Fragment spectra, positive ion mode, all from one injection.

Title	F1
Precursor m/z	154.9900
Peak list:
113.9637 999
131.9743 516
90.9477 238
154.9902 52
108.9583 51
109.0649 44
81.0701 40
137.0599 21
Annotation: Reads as iron adduct ion (FeC4H7N2O+). It comes off at 9.6 min.

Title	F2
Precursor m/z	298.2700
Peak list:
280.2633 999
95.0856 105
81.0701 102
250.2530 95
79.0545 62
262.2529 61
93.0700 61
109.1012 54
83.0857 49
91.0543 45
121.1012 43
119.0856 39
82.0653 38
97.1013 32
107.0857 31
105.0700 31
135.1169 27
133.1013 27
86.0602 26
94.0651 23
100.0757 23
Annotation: Fragments with one fitting formula: 95.0856 C7H11+, 81.0701 C6H9+, 79.0545 C6H7+. Formula: undetermined. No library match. It comes off at 9.7 min.

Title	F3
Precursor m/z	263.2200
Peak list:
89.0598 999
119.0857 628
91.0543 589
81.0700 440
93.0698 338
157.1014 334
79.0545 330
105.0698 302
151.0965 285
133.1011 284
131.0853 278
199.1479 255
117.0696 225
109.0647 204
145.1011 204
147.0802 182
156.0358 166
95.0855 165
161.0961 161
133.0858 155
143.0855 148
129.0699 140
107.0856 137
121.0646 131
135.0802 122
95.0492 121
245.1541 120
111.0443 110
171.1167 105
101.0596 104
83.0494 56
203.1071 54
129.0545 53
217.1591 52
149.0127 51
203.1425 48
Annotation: Fragments with one fitting formula: 133.0858 C6H13O3+, 89.0598 C4H9O2+. Often a marker: 133.0858 (polyethylene glycol unit), 89.0598 (polyethylene glycol unit); isomers are possible. Formula: undetermined. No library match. It comes off at 9.5 min.

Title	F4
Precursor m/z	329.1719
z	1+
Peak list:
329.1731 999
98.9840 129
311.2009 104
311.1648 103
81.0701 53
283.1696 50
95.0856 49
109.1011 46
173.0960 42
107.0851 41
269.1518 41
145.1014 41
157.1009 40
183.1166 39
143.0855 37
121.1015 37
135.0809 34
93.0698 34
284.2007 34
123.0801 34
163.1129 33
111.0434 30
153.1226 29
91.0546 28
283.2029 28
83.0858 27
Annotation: Neutral losses: C2H4O2 to 269.1518. Tentative composition C18H26NaO4+. It comes off at 9.5 min.

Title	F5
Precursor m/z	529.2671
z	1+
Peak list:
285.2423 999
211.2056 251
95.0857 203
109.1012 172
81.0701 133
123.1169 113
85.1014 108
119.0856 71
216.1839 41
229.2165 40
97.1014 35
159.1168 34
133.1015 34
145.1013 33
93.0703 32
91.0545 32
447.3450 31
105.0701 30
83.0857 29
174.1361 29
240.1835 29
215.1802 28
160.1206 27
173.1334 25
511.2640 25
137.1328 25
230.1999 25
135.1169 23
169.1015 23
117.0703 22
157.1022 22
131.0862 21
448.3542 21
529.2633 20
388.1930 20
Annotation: Fragment formulas: 285.2423 C17H33O3+, 211.2056 C14H27O+. Likely the lipid SQMG 14:0 (C23H44O11S, [M+H]+). It comes off at 9.6 min.

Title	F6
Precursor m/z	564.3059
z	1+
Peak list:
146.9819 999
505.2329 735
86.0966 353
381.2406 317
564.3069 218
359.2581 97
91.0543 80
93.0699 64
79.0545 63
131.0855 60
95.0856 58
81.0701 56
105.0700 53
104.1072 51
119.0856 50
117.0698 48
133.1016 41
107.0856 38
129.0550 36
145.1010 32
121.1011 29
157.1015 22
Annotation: Neutral losses: C3H9N to 505.2329. Main product ions: 505.2329 C25H39NaO7P+, 359.2581 C23H35O3+, 146.9819 C2H5NaO4P+, 93.0699 C7H9+, 91.0543 C7H7+, 86.0966 C5H12N+. Likely the lipid LPC 20:5 (C28H48NO7P, [M+Na]+). It comes off at 9.7 min.

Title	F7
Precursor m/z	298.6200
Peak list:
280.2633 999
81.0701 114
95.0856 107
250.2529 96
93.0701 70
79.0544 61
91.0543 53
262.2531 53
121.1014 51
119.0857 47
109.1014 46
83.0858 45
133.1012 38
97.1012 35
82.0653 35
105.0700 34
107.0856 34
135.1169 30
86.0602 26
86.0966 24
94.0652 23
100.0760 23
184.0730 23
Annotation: Fragments with one fitting formula: 95.0856 C7H11+, 93.0701 C7H9+, 81.0701 C6H9+. Formula: undetermined. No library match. It comes off at 9.7 min.

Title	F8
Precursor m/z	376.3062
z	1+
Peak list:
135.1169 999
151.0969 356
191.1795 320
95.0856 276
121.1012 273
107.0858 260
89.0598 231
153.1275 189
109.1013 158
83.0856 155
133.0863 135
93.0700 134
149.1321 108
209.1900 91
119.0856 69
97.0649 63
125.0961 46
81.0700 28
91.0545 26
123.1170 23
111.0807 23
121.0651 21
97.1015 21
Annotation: Peaks explained: 191.1795 C14H23+, 151.0969 C6H15O4+, 135.1169 C10H15+, 121.1012 C9H13+, 107.0858 C8H11+, 95.0856 C7H11+. Likely formula C20H38O5 ([M+NH4]+, ion C20H42NO5+). It comes off at 9.7 min.

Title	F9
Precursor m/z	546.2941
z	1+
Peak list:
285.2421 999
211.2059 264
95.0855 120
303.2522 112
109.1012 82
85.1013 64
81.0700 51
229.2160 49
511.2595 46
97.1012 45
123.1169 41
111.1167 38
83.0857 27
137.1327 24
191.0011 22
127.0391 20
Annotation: Tentatively the lipid SQMG 14:0 (C23H44O11S, [M+NH4]+). It comes off at 9.6 min.

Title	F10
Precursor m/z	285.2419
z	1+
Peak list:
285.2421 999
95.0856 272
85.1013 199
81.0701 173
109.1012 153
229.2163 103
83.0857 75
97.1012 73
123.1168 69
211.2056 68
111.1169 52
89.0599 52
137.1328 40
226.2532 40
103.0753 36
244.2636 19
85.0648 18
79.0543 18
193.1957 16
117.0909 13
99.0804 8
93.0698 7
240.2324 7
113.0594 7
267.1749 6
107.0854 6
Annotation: Peaks explained: 95.0856 C7H11+, 85.1013 C6H13+, 81.0701 C6H9+. Tentatively the lipid MG 14:0 (C17H34O4, [M+H-H2O]+). It comes off at 9.7 min.

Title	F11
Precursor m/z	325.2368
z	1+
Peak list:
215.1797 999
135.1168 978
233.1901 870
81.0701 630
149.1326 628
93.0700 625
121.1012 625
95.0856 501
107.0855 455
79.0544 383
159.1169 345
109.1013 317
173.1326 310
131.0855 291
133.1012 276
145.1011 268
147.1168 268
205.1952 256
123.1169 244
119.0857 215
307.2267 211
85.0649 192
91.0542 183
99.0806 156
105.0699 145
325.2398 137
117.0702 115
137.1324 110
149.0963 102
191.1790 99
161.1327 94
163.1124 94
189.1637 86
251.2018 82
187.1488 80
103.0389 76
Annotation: Neutral losses: H2O to 307.2267. Likely the lipid MG 16:3 (C19H32O4, [M+H]+). It comes off at 9.5 min.

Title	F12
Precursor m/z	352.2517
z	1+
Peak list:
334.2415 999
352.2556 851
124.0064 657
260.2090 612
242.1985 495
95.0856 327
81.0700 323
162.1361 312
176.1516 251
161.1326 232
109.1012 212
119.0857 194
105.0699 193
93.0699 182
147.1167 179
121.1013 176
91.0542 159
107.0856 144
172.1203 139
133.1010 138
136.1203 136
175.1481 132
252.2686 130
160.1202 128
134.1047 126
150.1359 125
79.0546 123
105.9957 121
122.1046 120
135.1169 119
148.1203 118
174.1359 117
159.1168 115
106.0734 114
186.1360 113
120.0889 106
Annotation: Neutral losses: H2O to 334.2415. Fragments with one fitting formula: 161.1326 C12H17+, 95.0856 C7H11+, 81.0700 C6H9+. Formula: undetermined. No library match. It comes off at 9.8 min.

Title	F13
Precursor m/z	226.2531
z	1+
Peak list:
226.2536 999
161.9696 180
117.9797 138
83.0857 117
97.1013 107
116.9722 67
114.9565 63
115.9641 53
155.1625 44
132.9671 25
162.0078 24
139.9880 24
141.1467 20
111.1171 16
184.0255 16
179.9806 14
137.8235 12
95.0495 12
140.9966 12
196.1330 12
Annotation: Ion formula C15H32N+; adduct and structure open. Another ion of the same compound would help confirm this. It comes off at 9.7 min.

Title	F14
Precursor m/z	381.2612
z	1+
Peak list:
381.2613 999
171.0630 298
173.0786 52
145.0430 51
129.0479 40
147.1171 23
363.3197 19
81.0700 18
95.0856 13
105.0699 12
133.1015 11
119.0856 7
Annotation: Likely formula C20H38O5 ([M+Na]+, ion C20H38NaO5+). Another ion of the same compound would help confirm this. It comes off at 9.6 min.

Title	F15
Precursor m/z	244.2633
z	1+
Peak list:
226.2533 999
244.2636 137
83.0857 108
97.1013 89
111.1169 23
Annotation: Neutral losses: H2O to 226.2533. Peaks explained: 226.2533 C15H32N+, 97.1013 C7H13+, 83.0857 C6H11+. Tentatively the lipid SPB 15:0;O (C15H33NO, [M+H]+). It comes off at 9.7 min.

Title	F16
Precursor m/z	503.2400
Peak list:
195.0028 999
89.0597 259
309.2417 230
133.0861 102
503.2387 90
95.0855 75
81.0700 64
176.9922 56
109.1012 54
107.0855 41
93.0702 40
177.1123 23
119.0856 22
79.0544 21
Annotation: Likely the lipid LPG 16:2 (C22H41O9P, [M+Na]+). It comes off at 9.6 min.

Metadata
Source given for the study: environmental samples
Acquired on: Q Exactive
Run details: method: C18 reverse phase, positive ESI, Q Exactive; latitude and longitude as deposited: 34.85 N, 121.56 W; material: seawater dissolved organic matter; extract: PPL solid-phase extraction, methanol elution
Study: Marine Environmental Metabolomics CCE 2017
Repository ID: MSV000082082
